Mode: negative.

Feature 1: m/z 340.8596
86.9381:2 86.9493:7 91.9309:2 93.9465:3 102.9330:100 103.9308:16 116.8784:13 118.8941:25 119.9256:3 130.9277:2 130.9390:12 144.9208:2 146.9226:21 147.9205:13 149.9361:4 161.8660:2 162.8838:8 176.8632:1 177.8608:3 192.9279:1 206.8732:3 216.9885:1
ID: Reads as inorganic or metal-containing ion. Elutes at 788 s. Energy setting: 35.

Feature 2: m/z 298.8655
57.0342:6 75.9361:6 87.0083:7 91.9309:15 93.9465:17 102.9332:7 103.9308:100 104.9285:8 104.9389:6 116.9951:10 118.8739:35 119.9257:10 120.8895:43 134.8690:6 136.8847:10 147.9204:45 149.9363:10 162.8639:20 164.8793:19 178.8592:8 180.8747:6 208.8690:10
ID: Reads as inorganic or metal-containing ion. Elutes at 786 s. Energy setting: 35.

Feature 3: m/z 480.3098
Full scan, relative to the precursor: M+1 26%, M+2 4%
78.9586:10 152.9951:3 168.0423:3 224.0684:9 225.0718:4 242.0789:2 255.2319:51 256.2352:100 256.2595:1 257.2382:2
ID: The ion is C23H47NO7P-. Some main peaks are unassigned, so the spectrum may be mixed. Elutes at 791 s. Energy setting: 35.

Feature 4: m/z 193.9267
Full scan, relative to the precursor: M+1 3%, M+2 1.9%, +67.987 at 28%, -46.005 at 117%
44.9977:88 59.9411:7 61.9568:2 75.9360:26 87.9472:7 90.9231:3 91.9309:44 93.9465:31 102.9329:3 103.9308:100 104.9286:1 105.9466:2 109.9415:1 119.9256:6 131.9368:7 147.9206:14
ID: Reads as inorganic or metal-containing ion. Elutes at 791 s. Energy setting: 35.

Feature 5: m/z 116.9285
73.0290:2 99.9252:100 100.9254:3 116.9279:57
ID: Reads as inorganic or metal-containing ion. A better scan would help confirm this. Elutes at 789 s. Energy setting: 35.

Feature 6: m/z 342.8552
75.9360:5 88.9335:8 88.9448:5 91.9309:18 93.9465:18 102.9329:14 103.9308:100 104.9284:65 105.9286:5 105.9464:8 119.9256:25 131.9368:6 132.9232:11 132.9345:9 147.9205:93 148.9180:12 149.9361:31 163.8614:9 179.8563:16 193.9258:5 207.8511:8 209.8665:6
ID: Reads as inorganic or metal-containing ion. Elutes at 790 s. Energy setting: 35.

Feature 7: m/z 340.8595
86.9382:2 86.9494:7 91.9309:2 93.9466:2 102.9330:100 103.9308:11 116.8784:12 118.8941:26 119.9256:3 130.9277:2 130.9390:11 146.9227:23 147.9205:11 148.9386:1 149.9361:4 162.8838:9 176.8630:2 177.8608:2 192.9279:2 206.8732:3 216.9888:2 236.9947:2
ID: Reads as inorganic or metal-containing ion. Elutes at 791 s. Energy setting: 35.

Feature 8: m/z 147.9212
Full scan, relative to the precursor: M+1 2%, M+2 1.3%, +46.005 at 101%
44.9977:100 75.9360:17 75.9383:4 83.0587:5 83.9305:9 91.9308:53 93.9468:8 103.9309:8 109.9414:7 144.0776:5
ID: Reads as inorganic or metal-containing ion. Elutes at 787 s. Energy setting: 35.

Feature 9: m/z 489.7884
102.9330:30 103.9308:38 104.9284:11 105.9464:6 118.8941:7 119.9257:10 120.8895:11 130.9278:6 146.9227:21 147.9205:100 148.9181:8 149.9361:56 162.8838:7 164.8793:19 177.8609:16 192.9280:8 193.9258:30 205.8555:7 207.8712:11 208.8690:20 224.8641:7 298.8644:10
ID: Reads as inorganic or metal-containing ion. Elutes at 786 s. Energy setting: 35.

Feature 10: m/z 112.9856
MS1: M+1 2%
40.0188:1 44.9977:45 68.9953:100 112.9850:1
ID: Likely Trifluoroacetic acid, O=C(O)C(F)(F)F (C2HF3O2, [M-H]-). Elutes at 787 s. Energy setting: 35.
Annotated peaks: 68.9953 CF3-; 112.9850 C2F3O2- precursor
Chance of each structure for C2HF3O2 [M-H]-: 0.81 Trifluoroacetic acid, O=C(O)C(F)(F)F; 0.19 not listed

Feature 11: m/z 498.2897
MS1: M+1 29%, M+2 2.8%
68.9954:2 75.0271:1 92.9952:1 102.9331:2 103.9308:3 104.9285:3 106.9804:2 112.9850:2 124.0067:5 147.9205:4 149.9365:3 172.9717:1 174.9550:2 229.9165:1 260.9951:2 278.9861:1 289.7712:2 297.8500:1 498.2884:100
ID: Tentatively Taurodeoxycholic acid, CC(CCC(=O)NCCS(=O)(=O)O)C1CCC2C3CCC4CC(O)CCC4(C)C3CC(O)C12C or a related isomer (C26H45NO6S, [M-H]-). Elutes at 787 s. Energy setting: 35.

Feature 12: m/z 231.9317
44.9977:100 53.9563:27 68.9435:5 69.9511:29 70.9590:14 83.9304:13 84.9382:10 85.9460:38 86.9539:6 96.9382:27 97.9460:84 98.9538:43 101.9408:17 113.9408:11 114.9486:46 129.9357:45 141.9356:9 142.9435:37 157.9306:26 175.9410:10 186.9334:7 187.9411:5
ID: Reads as inorganic or metal-containing ion. Elutes at 788 s. Energy setting: 35.

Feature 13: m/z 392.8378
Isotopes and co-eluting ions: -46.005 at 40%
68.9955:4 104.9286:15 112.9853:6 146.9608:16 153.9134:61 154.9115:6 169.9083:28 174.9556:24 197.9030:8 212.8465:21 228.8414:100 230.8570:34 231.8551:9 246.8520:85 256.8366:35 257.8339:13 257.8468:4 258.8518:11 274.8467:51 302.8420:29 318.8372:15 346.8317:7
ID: Reads as inorganic or metal-containing ion. Elutes at 790 s. Energy setting: 35.

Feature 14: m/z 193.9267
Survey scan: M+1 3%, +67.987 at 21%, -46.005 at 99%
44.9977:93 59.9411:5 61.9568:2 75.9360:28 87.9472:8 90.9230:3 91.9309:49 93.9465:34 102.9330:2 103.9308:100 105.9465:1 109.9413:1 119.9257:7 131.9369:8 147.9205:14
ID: Reads as inorganic or metal-containing ion. Elutes at 788 s. Energy setting: 35.

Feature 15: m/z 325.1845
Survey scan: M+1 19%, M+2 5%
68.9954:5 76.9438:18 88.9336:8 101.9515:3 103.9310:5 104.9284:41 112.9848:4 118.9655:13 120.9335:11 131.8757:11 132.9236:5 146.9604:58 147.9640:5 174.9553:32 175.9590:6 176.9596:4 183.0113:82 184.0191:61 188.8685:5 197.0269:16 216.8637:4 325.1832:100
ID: Likely formula C18H30O3S ([M-H]-, ion C18H29O3S-). Elutes at 790 s. Energy setting: 35.

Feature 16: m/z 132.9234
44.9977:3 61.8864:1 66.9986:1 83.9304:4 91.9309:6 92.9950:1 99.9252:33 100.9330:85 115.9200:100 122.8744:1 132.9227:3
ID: Reads as inorganic or metal-containing ion. Elutes at 787 s. Energy setting: 35.

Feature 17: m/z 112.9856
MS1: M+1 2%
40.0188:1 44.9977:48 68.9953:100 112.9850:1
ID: Likely Trifluoroacetic acid, O=C(O)C(F)(F)F (C2HF3O2, [M-H]-). Elutes at 791 s. Energy setting: 35.
Annotated peaks: 68.9953 CF3-; 112.9850 C2F3O2- precursor
Chance of each structure for C2HF3O2 [M-H]-: 0.81 Trifluoroacetic acid, O=C(O)C(F)(F)F; 0.19 not listed

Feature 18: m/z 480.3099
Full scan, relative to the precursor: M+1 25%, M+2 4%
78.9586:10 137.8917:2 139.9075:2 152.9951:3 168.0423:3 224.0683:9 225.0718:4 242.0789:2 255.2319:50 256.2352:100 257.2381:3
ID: The ion is C23H47NO7P-. Some main peaks are unassigned, so the spectrum may be mixed. Elutes at 787 s. Energy setting: 35.

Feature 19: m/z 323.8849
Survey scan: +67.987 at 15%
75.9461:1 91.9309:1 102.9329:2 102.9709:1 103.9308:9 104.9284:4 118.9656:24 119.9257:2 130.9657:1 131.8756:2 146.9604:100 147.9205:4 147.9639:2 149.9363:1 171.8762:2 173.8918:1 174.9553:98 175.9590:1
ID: Reads as inorganic or metal-containing ion. Elutes at 788 s. Energy setting: 35.

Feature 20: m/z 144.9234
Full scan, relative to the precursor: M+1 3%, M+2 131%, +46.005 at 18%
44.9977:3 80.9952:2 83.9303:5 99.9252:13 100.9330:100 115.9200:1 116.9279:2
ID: Reads as inorganic or metal-containing ion. Elutes at 788 s. Energy setting: 35.

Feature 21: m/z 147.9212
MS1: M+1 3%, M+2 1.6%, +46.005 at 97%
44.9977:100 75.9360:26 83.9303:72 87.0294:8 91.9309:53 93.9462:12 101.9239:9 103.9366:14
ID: Reads as inorganic or metal-containing ion. Elutes at 791 s. Energy setting: 35.

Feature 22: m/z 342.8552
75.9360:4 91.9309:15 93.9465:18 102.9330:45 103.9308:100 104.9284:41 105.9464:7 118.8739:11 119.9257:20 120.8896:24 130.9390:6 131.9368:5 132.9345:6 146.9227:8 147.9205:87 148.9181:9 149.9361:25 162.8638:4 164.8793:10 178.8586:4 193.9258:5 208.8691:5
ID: Reads as inorganic or metal-containing ion. Elutes at 789 s. Energy setting: 35.

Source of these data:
Source: Homo sapiens
Acquired on: Thermo Orbitrap Fusion Lumos Tribrid
Preparation in this study: Bone marrow serum, untargeted LC-MS on Orbitrap Fusion Lumos, HILIC and reversed-phase columns, positive and negative ionisation.
Treatment: CD19 CAR T cell therapy
Time: day 28 after CAR T infusion
Clinical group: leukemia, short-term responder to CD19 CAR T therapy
Method: reversed-phase negative
Material: bone marrow serum
Project: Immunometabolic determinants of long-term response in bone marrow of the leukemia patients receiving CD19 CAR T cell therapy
